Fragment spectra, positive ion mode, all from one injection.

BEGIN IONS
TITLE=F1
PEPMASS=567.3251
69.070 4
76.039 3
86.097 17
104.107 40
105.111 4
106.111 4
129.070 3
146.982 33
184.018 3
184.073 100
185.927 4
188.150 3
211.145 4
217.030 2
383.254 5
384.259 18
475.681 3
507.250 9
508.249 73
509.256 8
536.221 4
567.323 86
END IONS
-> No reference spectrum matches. No confident formula. Precursor loses C3H9N to 508.249. By mass alone: 104.107 C5H14NO+, 86.097 C5H12N+. Possible markers: 104.107 (choline). Retention time: 11.1 min.

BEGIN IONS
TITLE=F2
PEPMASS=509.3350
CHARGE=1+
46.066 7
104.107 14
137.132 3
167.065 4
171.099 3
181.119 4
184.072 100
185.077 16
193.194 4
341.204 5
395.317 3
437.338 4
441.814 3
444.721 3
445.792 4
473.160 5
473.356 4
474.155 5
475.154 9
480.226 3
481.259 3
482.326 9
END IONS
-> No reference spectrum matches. Ranked ion formulas (unconfirmed): C24H50N2O7P+ (score 0.54, explains 56%). Top candidate: [M+H]+ of C24H49N2O7P. Under C24H50N2O7P+: fragments: 482.326 C23H49NO7P+, 193.194 C14H25+, 184.072 C5H15NO4P+, 104.107 C5H14NO+. Retention time: 11.1 min.

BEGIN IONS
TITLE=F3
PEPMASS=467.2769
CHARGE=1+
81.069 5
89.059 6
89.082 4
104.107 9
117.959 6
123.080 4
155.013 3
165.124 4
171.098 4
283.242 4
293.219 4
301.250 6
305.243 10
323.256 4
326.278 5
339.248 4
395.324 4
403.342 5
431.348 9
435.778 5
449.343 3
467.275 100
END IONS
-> Ion formula probably C27H40NaO5+. This ion alone may not settle the call. Retention time: 11.2 min.

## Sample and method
Organism or sample type: Homo sapiens
Mass spectrometer: 6545 Q-TOF LC/MS
Study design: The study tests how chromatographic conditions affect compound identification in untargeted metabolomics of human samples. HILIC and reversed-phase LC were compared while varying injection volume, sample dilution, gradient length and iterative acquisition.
Sample metadata: method: reversed-phase LC; dose: 5 uL injection
Data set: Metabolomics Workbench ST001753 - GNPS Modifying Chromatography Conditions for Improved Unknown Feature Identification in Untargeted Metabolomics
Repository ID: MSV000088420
